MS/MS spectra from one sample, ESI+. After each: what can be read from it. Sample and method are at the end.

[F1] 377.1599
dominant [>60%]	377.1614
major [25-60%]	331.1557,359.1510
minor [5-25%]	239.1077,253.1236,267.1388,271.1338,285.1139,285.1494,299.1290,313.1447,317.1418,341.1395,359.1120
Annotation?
C20H25O7+; most likely C20H24O7 as [M+H]+. No structure assigned. (p = 0.76). Elutes at 307 s.
Peak assignments: 239.1077 C16H15O2+; 253.1236 C17H17O2+; 267.1388 C18H19O2+; 271.1338 C17H19O3+; 285.1494 C18H21O3+ loss of C2H4O4; 299.1290 C18H19O4+ loss of C2H6O3; 313.1447 C19H21O4+ loss of CH2O2 + H2O; 341.1395 C20H21O5+ loss of 2 H2O; 377.1614 C20H25O7+ precursor

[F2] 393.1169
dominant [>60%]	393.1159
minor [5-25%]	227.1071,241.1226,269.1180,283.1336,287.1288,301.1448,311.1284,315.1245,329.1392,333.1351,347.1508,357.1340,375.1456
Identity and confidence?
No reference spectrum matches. Formula: undetermined. Elutes at 311 s.

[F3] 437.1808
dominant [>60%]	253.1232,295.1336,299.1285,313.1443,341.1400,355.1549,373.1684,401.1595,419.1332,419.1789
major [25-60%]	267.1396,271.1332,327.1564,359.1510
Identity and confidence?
C22H29O9+; most likely C22H28O9 as [M+H]+. No structure assigned. (p = 0.85). Elutes at 319 s.
Peak assignments: 253.1232 C17H17O2+; 271.1332 C17H19O3+; 295.1336 C19H19O3+; 299.1285 C18H19O4+; 313.1443 C19H21O4+; 355.1549 C21H23O5+ loss of CH6O4; 401.1595 C22H25O7+ loss of 2 H2O

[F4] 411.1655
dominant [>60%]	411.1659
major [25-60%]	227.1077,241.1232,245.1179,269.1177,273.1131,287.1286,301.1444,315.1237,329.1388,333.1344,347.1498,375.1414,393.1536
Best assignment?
C20H27O9+; most likely C20H26O9 as [M+H]+. No structure assigned. (p = 0.93). Elutes at 327 s.
Peak assignments: 227.1077 C15H15O2+; 241.1232 C16H17O2+; 245.1179 C15H17O3+; 269.1177 C17H17O3+; 273.1131 C16H17O4+; 287.1286 C17H19O4+; 301.1444 C18H21O4+; 315.1237 C18H19O5+ loss of C2H8O4; 329.1388 C19H21O5+ loss of CH6O4; 333.1344 C18H21O6+ loss of C2H6O3; 347.1498 C19H23O6+ loss of CH2O2 + H2O; 411.1659 C20H27O9+ precursor

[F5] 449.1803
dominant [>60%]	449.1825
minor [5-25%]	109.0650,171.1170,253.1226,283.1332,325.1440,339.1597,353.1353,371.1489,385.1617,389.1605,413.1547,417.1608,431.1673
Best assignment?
Composition C23H29O9+; not identified further. A better scan would help confirm this. (p = 0.95). Elutes at 354 s.
Peak assignments: 109.0650 C7H9O+; 171.1170 C13H15+; 253.1226 C17H17O2+; 283.1332 C18H19O3+; 325.1440 C20H21O4+; 339.1597 C21H23O4+; 371.1489 C21H23O6+ loss of C2H6O3; 389.1605 C21H25O7+ loss of C2H4O2; 449.1825 C23H29O9+ precursor

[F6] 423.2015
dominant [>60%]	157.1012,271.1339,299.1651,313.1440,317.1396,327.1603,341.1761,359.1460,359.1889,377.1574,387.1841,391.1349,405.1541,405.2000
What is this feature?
C22H31O8+; most likely C22H30O8 as [M+H]+. No structure assigned. (p = 0.82). Elutes at 382 s.
Peak assignments: 157.1012 C12H13+; 271.1339 C17H19O3+; 299.1651 C19H23O3+; 313.1440 C19H21O4+; 317.1396 C18H21O5+; 327.1603 C20H23O4+ loss of C2H8O4; 341.1761 C21H25O4+ loss of CH6O4

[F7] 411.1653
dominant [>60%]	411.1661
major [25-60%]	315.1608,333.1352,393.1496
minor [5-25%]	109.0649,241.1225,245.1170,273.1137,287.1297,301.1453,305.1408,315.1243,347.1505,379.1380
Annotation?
C20H27O9+; most likely C20H26O9 as [M+H]+. No structure assigned. Elutes at 385 s.

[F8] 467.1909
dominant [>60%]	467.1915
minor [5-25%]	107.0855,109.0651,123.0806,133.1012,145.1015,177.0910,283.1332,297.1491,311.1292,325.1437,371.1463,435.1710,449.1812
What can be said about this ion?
Ion formula probably C23H31O10+. (p = 0.54). Elutes at 386 s.
Peak assignments: 107.0855 C8H11+; 109.0651 C7H9O+; 123.0806 C8H11O+; 133.1012 C10H13+; 145.1015 C11H13+; 177.0910 C11H13O2+; 283.1332 C18H19O3+; 297.1491 C19H21O3+; 325.1437 C20H21O4+; 449.1812 C23H29O9+ loss of H2O; 467.1915 C23H31O10+ precursor

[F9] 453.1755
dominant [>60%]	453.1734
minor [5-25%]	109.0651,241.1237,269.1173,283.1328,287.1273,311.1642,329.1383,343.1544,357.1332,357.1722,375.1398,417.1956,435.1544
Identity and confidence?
C22H29O10+; most likely C22H28O10 as [M+H]+. No structure assigned. A better scan would help confirm this. (p = 0.83). Elutes at 391 s.
Peak assignments: 109.0651 C7H9O+; 269.1173 C17H17O3+; 283.1328 C18H19O3+; 287.1273 C17H19O4+; 311.1642 C20H23O3+; 329.1383 C19H21O5+; 343.1544 C20H23O5+; 357.1332 C20H21O6+ loss of C2H8O4; 453.1734 C22H29O10+ precursor
Structure candidates for C22H28O10 [M+H]+, most likely first: 12% CC(=O)OC1C(C)C2(O)C(O)C(=O)OC3CC4C(C)=CC(=O)C(O)C4(C)C4C1(O)OCC342; 5% COC(=O)C12CCC3C(C)(CC(=O)O)C(C(C)=O)CC4OC(=O)C(OC(C)=O)C1C43CO2 (in silico); 83% other

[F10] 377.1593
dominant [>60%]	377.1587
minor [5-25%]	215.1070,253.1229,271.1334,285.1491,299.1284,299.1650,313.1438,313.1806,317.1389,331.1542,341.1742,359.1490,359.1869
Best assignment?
Ion formula probably C20H25O7+. (p = 0.86). Elutes at 395 s.
Peak assignments: 215.1070 C14H15O2+; 253.1229 C17H17O2+; 271.1334 C17H19O3+; 285.1491 C18H21O3+ loss of C2H4O4; 299.1284 C18H19O4+ loss of C2H6O3; 299.1650 C19H23O3+ loss of CH2O4; 313.1438 C19H21O4+ loss of CH2O2 + H2O; 317.1389 C18H21O5+ loss of C2H4O2; 331.1542 C19H23O5+ loss of CH2O2; 359.1490 C20H23O6+ loss of H2O; 377.1587 C20H25O7+ precursor

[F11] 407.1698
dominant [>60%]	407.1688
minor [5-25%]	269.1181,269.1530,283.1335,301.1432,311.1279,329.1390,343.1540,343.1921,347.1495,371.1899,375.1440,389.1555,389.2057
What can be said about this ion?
C21H27O8+; most likely C21H26O8 as [M+H]+. No structure assigned. (p = 0.83). Elutes at 400 s.
Peak assignments: 269.1181 C17H17O3+; 269.1530 C18H21O2+; 283.1335 C18H19O3+; 301.1432 C18H21O4+; 311.1279 C19H19O4+ loss of C2H8O4; 329.1390 C19H21O5+ loss of C2H6O3; 343.1540 C20H23O5+ loss of CH2O2 + H2O; 347.1495 C19H23O6+ loss of C2H4O2; 375.1440 C20H23O7+ loss of CH4O; 407.1688 C21H27O8+ precursor

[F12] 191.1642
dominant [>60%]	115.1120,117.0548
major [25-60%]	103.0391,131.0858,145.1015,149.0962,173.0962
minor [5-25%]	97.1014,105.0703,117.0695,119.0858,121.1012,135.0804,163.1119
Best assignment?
Ion formula probably C10H23O3+. Some main peaks are unassigned, so the spectrum may be mixed. Elutes at 415 s.

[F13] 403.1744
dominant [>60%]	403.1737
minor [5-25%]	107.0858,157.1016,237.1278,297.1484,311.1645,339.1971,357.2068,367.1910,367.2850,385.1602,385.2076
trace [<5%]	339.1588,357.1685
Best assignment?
Ion formula probably C22H27O7+. A better scan would help confirm this. (p = 0.82). Elutes at 427 s.
Peak assignments: 107.0858 C8H11+; 157.1016 C12H13+; 237.1278 C17H17O+; 297.1484 C19H21O3+; 311.1645 C20H23O3+ loss of C2H4O4; 339.1588 C21H23O4+ loss of CH2O2 + H2O; 403.1737 C22H27O7+ precursor

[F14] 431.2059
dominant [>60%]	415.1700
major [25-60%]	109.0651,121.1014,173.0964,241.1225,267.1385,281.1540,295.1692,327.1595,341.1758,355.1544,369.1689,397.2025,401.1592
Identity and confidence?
Composition C24H31O7+; not identified further. A better scan would help confirm this. (p = 0.94). Elutes at 432 s.
Peak assignments: 109.0651 C7H9O+; 121.1014 C9H13+; 173.0964 C12H13O+; 241.1225 C16H17O2+; 267.1385 C18H19O2+; 281.1540 C19H21O2+; 295.1692 C20H23O2+; 327.1595 C20H23O4+; 341.1758 C21H25O4+ loss of C3H6O3; 355.1544 C21H23O5+ loss of C3H8O2; 401.1592 C22H25O7+ loss of C2H6
Structure candidates for C24H30O7 [M+H]+, most likely first: 16% Terretonin C, C=C1CC2(O)C3(C)CCC(=O)C(C)(C)C3=C(O)C(=O)C2(C)C2C(=O)OC(C)C(=O)C12C; 10% CC1OC2OC(=O)C3(C)CC4=C(CO)C5=C(CCC4(C)C(C1=O)C23)C(C)(C)OC(=O)C5; 74% other

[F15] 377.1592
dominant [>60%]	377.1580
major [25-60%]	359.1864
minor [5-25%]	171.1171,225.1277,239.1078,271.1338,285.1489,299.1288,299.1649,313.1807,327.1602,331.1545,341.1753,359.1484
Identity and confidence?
Composition C20H25O7+; not identified further. (p = 1.00). Elutes at 434 s.
Peak assignments: 171.1171 C13H15+; 225.1277 C16H17O+; 239.1078 C16H15O2+; 271.1338 C17H19O3+; 285.1489 C18H21O3+ loss of C2H4O4; 299.1288 C18H19O4+ loss of C2H6O3; 299.1649 C19H23O3+ loss of CH2O4; 331.1545 C19H23O5+ loss of CH2O2; 359.1484 C20H23O6+ loss of H2O; 377.1580 C20H25O7+ precursor

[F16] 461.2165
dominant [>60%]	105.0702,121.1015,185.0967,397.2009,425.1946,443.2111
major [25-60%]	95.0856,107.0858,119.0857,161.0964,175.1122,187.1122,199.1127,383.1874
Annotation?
C25H33O8+; most likely C25H32O8 as [M+H]+. No structure assigned. A better scan would help confirm this. (p = 0.75). Elutes at 441 s.
Peak assignments: 95.0856 C7H11+; 105.0702 C8H9+; 107.0858 C8H11+; 119.0857 C9H11+; 121.1015 C9H13+; 161.0964 C11H13O+; 175.1122 C12H15O+; 185.0967 C13H13O+; 187.1122 C13H15O+; 199.1127 C14H15O+; 397.2009 C24H29O5+ loss of CH2O2 + H2O

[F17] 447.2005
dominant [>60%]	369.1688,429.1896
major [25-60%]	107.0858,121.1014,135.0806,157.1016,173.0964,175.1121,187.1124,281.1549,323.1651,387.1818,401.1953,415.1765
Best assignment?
Composition C24H31O8+; not identified further. A better scan would help confirm this. (p = 0.92). Elutes at 444 s.
Peak assignments: 107.0858 C8H11+; 121.1014 C9H13+; 135.0806 C9H11O+; 157.1016 C12H13+; 173.0964 C12H13O+; 175.1121 C12H15O+; 187.1124 C13H15O+; 281.1549 C19H21O2+; 323.1651 C21H23O3+; 387.1818 C22H27O6+ loss of C2H4O2; 401.1953 C23H29O6+ loss of CH2O2; 415.1765 C23H27O7+ loss of CH4O

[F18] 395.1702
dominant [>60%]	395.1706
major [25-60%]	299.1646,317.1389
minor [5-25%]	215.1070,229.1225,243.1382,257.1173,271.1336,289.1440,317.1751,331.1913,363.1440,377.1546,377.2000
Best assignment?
C20H27O8+; most likely C20H26O8 as [M+H]+. No structure assigned. (p = 0.89). Elutes at 448 s.
Peak assignments: 215.1070 C14H15O2+; 229.1225 C15H17O2+; 243.1382 C16H19O2+; 257.1173 C16H17O3+; 271.1336 C17H19O3+; 289.1440 C17H21O4+; 299.1646 C19H23O3+ loss of CH4O5; 317.1389 C18H21O5+ loss of C2H6O3; 317.1751 C19H25O4+ loss of CH2O4; 363.1440 C19H23O7+ loss of CH4O; 395.1706 C20H27O8+ precursor
Structure candidates for C20H26O8 [M+H]+, most likely first: 8% C=C1CC2OC(=O)C(C)C2C(CC(=O)O)(C(=O)OC)C1CCC(C)=CC(=O)O; 5% COC(=O)C(C)C1OC(=O)C=C2C1C(O)C1OC(=O)C3(C)CCC(O)C2(C)C13; 87% other

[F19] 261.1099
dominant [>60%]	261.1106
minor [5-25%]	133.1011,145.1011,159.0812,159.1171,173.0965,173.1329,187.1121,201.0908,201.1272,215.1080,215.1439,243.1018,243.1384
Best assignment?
C13H18NaO4+; most likely C13H18O4 as [M+Na]+. No structure assigned. (p = 0.87). Elutes at 460 s.
Peak assignments: 133.1011 C10H13+; 145.1011 C11H13+; 159.0812 C11H11O+; 159.1171 C12H15+; 173.0965 C12H13O+ loss of CH5NaO3; 187.1121 C13H15O+ loss of H3NaO3; 201.0908 C13H13O2+ loss of H5NaO2; 261.1106 C13H18NaO4+ precursor

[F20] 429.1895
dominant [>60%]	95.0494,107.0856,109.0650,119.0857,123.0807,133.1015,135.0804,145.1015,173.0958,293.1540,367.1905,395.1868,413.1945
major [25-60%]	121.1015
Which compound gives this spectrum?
Ion formula probably C22H30NaO7+. A better scan would help confirm this. (p = 0.75). Elutes at 471 s.
Peak assignments: 95.0494 C6H7O+; 107.0856 C8H11+; 109.0650 C7H9O+; 119.0857 C9H11+; 121.1015 C9H13+; 123.0807 C8H11O+; 133.1015 C10H13+; 135.0804 C9H11O+; 145.1015 C11H13+; 173.0958 C12H13O+; 293.1540 C20H21O2+

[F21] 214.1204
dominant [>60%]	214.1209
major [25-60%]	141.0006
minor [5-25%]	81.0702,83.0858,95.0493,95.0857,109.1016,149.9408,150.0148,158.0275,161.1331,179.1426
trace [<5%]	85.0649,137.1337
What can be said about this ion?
Composition C12H17NNaO+; not identified further. Likely class: Benzene and substituted derivatives. This ion alone may not settle the call. (p = 0.97). Elutes at 472 s.
Peak assignments: 81.0702 C6H9+; 83.0858 C6H11+; 85.0649 C5H9O+; 95.0493 C6H7O+; 95.0857 C7H11+; 109.1016 C8H13+; 161.1331 C12H17+ loss of NNaO; 214.1209 C12H17NNaO+ precursor

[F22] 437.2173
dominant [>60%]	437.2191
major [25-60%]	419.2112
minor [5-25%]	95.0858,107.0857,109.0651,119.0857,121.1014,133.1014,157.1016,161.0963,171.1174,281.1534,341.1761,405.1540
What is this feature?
Ion formula probably C23H33O8+. (p = 0.80). Elutes at 479 s.
Peak assignments: 95.0858 C7H11+; 107.0857 C8H11+; 109.0651 C7H9O+; 119.0857 C9H11+; 121.1014 C9H13+; 133.1014 C10H13+; 157.1016 C12H13+; 161.0963 C11H13O+; 171.1174 C13H15+; 341.1761 C21H25O4+ loss of C2H8O4; 437.2191 C23H33O8+ precursor

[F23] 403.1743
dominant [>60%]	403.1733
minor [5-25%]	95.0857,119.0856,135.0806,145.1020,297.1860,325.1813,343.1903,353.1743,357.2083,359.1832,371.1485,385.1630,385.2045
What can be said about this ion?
Ion formula probably C22H27O7+. A better scan would help confirm this. (p = 0.70). Elutes at 500 s.
Peak assignments: 95.0857 C7H11+; 119.0856 C9H11+; 135.0806 C9H11O+; 145.1020 C11H13+; 297.1860 C20H25O2+; 371.1485 C21H23O6+ loss of CH4O; 403.1733 C22H27O7+ precursor

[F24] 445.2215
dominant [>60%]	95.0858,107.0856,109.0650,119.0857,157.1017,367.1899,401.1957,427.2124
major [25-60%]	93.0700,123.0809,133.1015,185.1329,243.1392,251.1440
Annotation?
Ion formula probably C25H33O7+. A better scan would help confirm this. (p = 0.67). Elutes at 504 s.
Peak assignments: 93.0700 C7H9+; 95.0858 C7H11+; 107.0856 C8H11+; 109.0650 C7H9O+; 119.0857 C9H11+; 123.0809 C8H11O+; 133.1015 C10H13+; 157.1017 C12H13+; 185.1329 C14H17+; 243.1392 C16H19O2+; 251.1440 C18H19O+; 367.1899 C23H27O4+ loss of C2H6O3; 401.1957 C23H29O6+ loss of C2H4O; 427.2124 C25H31O6+ loss of H2O

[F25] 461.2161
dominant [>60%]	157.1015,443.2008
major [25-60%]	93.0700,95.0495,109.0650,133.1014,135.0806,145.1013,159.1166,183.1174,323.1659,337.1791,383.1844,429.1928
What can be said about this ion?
Composition C25H33O8+; not identified further. A better scan would help confirm this. (p = 0.95). Elutes at 509 s.
Peak assignments: 93.0700 C7H9+; 95.0495 C6H7O+; 109.0650 C7H9O+; 133.1014 C10H13+; 135.0806 C9H11O+; 145.1013 C11H13+; 157.1015 C12H13+; 159.1166 C12H15+; 183.1174 C14H15+

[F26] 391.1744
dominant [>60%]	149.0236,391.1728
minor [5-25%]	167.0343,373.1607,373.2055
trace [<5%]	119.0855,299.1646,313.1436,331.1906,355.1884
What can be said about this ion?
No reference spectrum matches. Tentative formulas, best first: C21H27O7+ 0.66. The first would be C21H26O7 as [M+H]+. Under C21H27O7+: peaks explained: 313.1436 C19H21O4+, 299.1646 C19H23O3+, 167.0343 C8H7O4+, 149.0236 C8H5O3+, 119.0855 C9H11+. Elutes at 510 s.

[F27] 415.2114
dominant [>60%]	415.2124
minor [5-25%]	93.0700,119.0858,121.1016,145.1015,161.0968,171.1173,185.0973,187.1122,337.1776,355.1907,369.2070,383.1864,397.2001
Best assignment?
Composition C24H31O6+; not identified further. (p = 0.99). Elutes at 521 s.
Peak assignments: 93.0700 C7H9+; 119.0858 C9H11+; 121.1016 C9H13+; 145.1015 C11H13+; 161.0968 C11H13O+; 171.1173 C13H15+; 185.0973 C13H13O+; 187.1122 C13H15O+; 355.1907 C22H27O4+ loss of C2H4O2; 369.2070 C23H29O4+ loss of CH2O2; 383.1864 C23H27O5+ loss of CH4O; 415.2124 C24H31O6+ precursor
Structure candidates for C24H30O6 [M+H]+, most likely first: 9% CC(=O)C1CC(=O)C2(C)C1(C)CC(=O)C13OC21C(=O)CC1C(C)(C)C(=O)CCC13C; 3% CC1=C2CC(=O)OC(C)(C)C2=CCC2(C)C3=C(COC3=O)C(C)(C(=O)C(C)O)CC12; 88% other

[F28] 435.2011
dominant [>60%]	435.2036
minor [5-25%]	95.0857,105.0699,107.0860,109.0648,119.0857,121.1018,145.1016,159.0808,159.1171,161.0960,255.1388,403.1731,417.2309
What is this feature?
C23H31O8+; most likely C23H30O8 as [M+H]+. No structure assigned. A better scan would help confirm this. (p = 0.80). Elutes at 522 s.
Peak assignments: 95.0857 C7H11+; 105.0699 C8H9+; 107.0860 C8H11+; 109.0648 C7H9O+; 119.0857 C9H11+; 121.1018 C9H13+; 145.1016 C11H13+; 159.0808 C11H11O+; 159.1171 C12H15+; 161.0960 C11H13O+; 255.1388 C17H19O2+; 435.2036 C23H31O8+ precursor

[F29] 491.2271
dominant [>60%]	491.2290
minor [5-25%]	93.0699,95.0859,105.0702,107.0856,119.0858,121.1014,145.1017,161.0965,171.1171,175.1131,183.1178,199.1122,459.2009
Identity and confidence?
Ion formula probably C26H35O9+. A better scan would help confirm this. (p = 0.81). Elutes at 526 s.
Peak assignments: 93.0699 C7H9+; 95.0859 C7H11+; 105.0702 C8H9+; 107.0856 C8H11+; 119.0858 C9H11+; 121.1014 C9H13+; 145.1017 C11H13+; 161.0965 C11H13O+; 171.1171 C13H15+; 183.1178 C14H15+; 199.1122 C14H15O+; 459.2009 C25H31O8+ loss of CH4O; 491.2290 C26H35O9+ precursor
Structure candidates for C26H34O9 [M+H]+, most likely first: 14% Terreusterpene D, C=C1CC2C3(C)CCC(=O)C(C)(C)C3C(=O)C3(O)OC(=O)C(C1(C)C(=O)C(C)(O)C(=O)OC)C23C; 3% C=C1CC2C3(C)C(O)CC(=O)C(C)(C)C3C(=O)C(O)C2(C)C2C(=O)OC(C)(C(=O)OC)C(=O)C12C (in silico); 83% other

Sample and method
Source given for the study: environmental samples
Mass spectrometer: Q Exactive
Extract: solid phase extraction (PPL), methanol
Method: C18 reverse phase, Q Exactive, positive ESI
Material: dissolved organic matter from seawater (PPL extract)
Title: Lab ETNP 2017 and 2018
